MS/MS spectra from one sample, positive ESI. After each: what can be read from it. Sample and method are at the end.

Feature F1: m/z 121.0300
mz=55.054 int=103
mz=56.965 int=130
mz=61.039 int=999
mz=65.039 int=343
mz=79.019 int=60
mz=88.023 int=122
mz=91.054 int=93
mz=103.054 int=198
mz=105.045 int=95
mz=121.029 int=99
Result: The ion is C7H5O2+. May be an in-source fragment. Much of the strong signal is not assigned to this ion. RT = 1.8 min

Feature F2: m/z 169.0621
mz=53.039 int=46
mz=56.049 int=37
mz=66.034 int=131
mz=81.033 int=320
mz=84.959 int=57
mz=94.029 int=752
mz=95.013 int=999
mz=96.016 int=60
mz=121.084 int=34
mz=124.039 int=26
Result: Best ion formula, uncertain: C7H9N2O3+. This spectrum alone may not be enough to confirm it. Estimated probability 0.62. RT = 1.9 min.
Peak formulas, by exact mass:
  95.013 = C5H3O2+ (C2H6N2O lost)
  94.029 = C5H4NO+ (C2H5NO2 lost)
  81.033 = C5H5O+ (C2H4N2O2 lost)
  66.034 = C4H4N+
  53.039 = C4H5+

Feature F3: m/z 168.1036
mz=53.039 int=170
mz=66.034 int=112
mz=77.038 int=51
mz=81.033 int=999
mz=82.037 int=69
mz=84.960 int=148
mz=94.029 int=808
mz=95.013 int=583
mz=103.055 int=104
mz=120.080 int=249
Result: Best ion formula, uncertain: C9H14NO2+. Estimated probability 0.60. RT = 1.9 min.
Peak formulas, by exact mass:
  120.080 = C8H10N+ (CH4O2 lost)
  103.055 = C8H7+ (CH7NO2 lost)
  95.013 = C5H3O2+ (C4H11N lost)
  94.029 = C5H4NO+ (C4H10O lost)
  81.033 = C5H5O+ (C4H9NO lost)
  77.038 = C6H5+ (C3H9NO2 lost)
  66.034 = C4H4N+
  53.039 = C4H5+

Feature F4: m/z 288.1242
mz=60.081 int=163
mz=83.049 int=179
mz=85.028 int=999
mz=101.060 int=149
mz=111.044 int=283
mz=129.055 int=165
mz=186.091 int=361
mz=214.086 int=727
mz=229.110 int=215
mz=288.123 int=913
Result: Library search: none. Candidate ion formulas, none certain: C16H18NO4+, score 0.80. Top candidate: [M+H]+ of C16H17NO4. If C16H18NO4+: fragment formulas: 214.086 C13H12NO2+, 186.091 C12H12NO+, 129.055 C6H9O3+, 111.044 C6H7O2+, 101.060 C5H9O2+, 85.028 C4H5O2+, 83.049 C5H7O+, 60.081 C3H10N+. RT = 1.9 min

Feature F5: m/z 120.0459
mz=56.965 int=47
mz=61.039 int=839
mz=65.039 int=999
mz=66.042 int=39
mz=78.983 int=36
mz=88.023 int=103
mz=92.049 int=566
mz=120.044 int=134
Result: Best ion formula, uncertain: C7H6NO+. May be an in-source fragment. Estimated probability 0.85. RT = 1.9 min.
Peak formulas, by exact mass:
  120.044 = precursor
  92.049 = C6H6N+ (CO lost)
  65.039 = C5H5+ (C2HNO lost)

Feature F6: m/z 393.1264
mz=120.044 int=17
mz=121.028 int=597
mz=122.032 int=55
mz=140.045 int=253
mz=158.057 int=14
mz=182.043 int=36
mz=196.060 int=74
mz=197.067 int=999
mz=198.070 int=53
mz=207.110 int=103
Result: The ion at 197.067 would be the monomer if this is a proton-bound dimer. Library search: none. Candidate ion formulas, none certain: C17H21N4O5S+, score 0.18. RT = 2.0 min

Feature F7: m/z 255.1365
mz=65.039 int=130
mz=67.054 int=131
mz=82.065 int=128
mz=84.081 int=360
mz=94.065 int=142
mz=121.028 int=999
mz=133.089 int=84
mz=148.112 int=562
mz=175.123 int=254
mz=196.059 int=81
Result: Best ion formula, uncertain: C12H19N2O4+. Estimated probability 0.78. RT = 2.5 min.
Peak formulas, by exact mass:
  196.059 = C9H10NO4+ (C3H9N lost)
  175.123 = C11H15N2+ (CH4O4 lost)
  148.112 = C10H14N+
  121.028 = C7H5O2+
  94.065 = C6H8N+
  84.081 = C5H10N+
  82.065 = C5H8N+
  67.054 = C5H7+
  65.039 = C5H5+

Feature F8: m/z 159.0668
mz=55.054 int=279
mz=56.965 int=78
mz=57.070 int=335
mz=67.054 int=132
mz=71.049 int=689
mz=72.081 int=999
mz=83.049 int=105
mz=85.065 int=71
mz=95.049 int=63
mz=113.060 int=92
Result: Likely formula C7H10O4 ([M+H]+, ion C7H11O4+). Estimated probability 0.76. RT = 2.7 min.
Peak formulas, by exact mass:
  113.060 = C6H9O2+ (CH2O2 lost)
  95.049 = C6H7O+ (CH2O2 + H2O lost)
  85.065 = C5H9O+ (C2H2O3 lost)
  83.049 = C5H7O+ (C2H4O3 lost)
  71.049 = C4H7O+ (C3H4O3 lost)
  67.054 = C5H7+ (C2H4O4 lost)
  57.070 = C4H9+
  55.054 = C4H7+

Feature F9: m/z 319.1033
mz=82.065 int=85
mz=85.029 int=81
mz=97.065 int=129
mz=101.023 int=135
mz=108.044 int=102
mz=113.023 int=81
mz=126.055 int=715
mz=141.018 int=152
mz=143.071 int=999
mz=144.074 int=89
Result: Likely formula C13H18O9 ([M+H]+, ion C13H19O9+). Estimated probability 0.84. RT = 3.5 min.
Ranked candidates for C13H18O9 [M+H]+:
  0.11 CCC1OC(C)=C(OC2OC(C(=O)O)C(O)C(O)C2O)C1=O (in silico)
  0.04 CC1=C(OC2OC(C(=O)O)C(O)C(O)C2O)C(=O)CC(C)O1 (in silico)
  0.85 none of these
Peak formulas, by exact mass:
  143.071 = C7H11O3+
  141.018 = C6H5O4+
  113.023 = C5H5O3+
  101.023 = C4H5O3+
  97.065 = C6H9O+
  85.029 = C4H5O2+

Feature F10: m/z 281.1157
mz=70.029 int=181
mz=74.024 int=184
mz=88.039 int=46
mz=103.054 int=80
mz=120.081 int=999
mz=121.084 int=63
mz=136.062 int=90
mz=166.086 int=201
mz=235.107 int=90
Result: Tentatively beta-aspartyl-phenylalanine, NC(CC(=O)NC(Cc1ccccc1)C(=O)O)C(=O)O (C13H16N2O5, [M+H]+). Estimated probability 0.52. RT = 3.5 min.
Ranked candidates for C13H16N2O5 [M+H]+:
  0.52 beta-aspartyl-phenylalanine, NC(CC(=O)NC(Cc1ccccc1)C(=O)O)C(=O)O
  0.06 Asp-Phe, NC(CC(=O)O)C(=O)NC(Cc1ccccc1)C(=O)O
  0.42 none of these
Peak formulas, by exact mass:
  235.107 = C12H15N2O3+ (CH2O2 lost)
  166.086 = C9H12NO2+
  136.062 = C4H10NO4+
  120.081 = C8H10N+
  103.054 = C8H7+
  88.039 = C3H6NO2+
  74.024 = C2H4NO2+
  70.029 = C3H4NO+

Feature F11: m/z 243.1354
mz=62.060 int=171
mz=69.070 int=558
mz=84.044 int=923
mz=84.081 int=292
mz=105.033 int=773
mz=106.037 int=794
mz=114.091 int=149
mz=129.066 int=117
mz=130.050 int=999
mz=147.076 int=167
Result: Best ion formula, uncertain: C11H19N2O4+. Estimated probability 0.66. RT = 3.7 min.
Peak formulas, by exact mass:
  147.076 = C5H11N2O3+ (C6H8O lost)
  130.050 = C5H8NO3+
  129.066 = C5H9N2O2+
  114.091 = C6H12NO+
  105.033 = C7H5O+
  84.081 = C5H10N+
  84.044 = C4H6NO+
  69.070 = C5H9+
  62.060 = C2H8NO+

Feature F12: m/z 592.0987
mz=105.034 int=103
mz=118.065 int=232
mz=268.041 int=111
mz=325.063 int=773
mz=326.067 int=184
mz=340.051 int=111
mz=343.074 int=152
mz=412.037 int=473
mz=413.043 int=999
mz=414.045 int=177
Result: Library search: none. Candidate ion formulas, none certain: C25H22NO16+, score 0.29. Fragments with one fitting formula: 118.065 C8H8N+. RT = 3.7 min

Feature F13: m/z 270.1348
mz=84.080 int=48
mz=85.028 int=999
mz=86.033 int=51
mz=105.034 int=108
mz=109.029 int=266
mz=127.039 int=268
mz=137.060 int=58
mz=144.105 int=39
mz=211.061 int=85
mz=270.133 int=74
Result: The ion is C13H20NO5+. This scan alone may not settle the call. Estimated probability 0.96. RT = 3.9 min.
Peak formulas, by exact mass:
  270.133 = precursor
  211.061 = C10H11O5+ (C3H9N lost)
  137.060 = C8H9O2+
  127.039 = C6H7O3+
  109.029 = C6H5O2+
  105.034 = C7H5O+
  85.028 = C4H5O2+
  84.080 = C5H10N+

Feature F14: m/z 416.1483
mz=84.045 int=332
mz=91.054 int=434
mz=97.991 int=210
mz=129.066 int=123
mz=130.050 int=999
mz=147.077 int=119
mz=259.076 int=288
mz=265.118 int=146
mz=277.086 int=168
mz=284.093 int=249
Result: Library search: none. No confident formula. Fragments with one fitting formula: 130.050 C5H8NO3+, 91.054 C7H7+, 84.045 C4H6NO+. Often a marker: 91.054 (benzyl or tropylium), 84.045 (glutamate or glutamine fragment); isomers are possible. RT = 4.0 min

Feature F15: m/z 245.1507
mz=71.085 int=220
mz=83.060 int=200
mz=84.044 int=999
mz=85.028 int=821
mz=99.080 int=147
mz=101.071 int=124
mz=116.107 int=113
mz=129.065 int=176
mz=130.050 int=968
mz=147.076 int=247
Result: Likely hexanoylglutamine, CCCCCC(=O)NC(CCC(N)=O)C(=O)O (C11H20N2O4, [M+H]+). Estimated probability 0.74. RT = 4.9 min.
Ranked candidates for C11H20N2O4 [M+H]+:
  0.74 hexanoylglutamine, CCCCCC(=O)NC(CCC(N)=O)C(=O)O
  0.26 none of these
Peak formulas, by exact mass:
  147.076 = C5H11N2O3+ (C6H10O lost)
  130.050 = C5H8NO3+
  129.065 = C5H9N2O2+
  116.107 = C6H14NO+
  101.071 = C4H9N2O+
  99.080 = C6H11O+
  85.028 = C4H5O2+
  84.044 = C4H6NO+
  83.060 = C4H7N2+
  71.085 = C5H11+

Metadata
Organism: Homo sapiens
Mass spectrometer: impact II
Preparation in this study: Standard mixture and urine analysed by reversed-phase LC, positive electrospray ionization, Bruker impact II QTOF, data-dependent acquisition; high and low sample amounts, triplicate injections.
Study design: Comparison of full-scan, data-dependent and data-independent acquisition modes in untargeted LC-MS metabolomics. A standard mixture of 134 endogenous metabolites and a human urine sample were analysed at high and low amounts. These runs are reversed-phase positive mode DDA.
Material: urine
Method: reversed-phase, positive mode
Dose: High concentration
Study: MetaboLights MTBLS1572 - GNPS Comparison of Full-Scan, Data-Dependent, and Data-Independent Acquisition Modes in Liquid Chromatography-Mass Spectrometry Based Untargeted Metabolomics.
Accession: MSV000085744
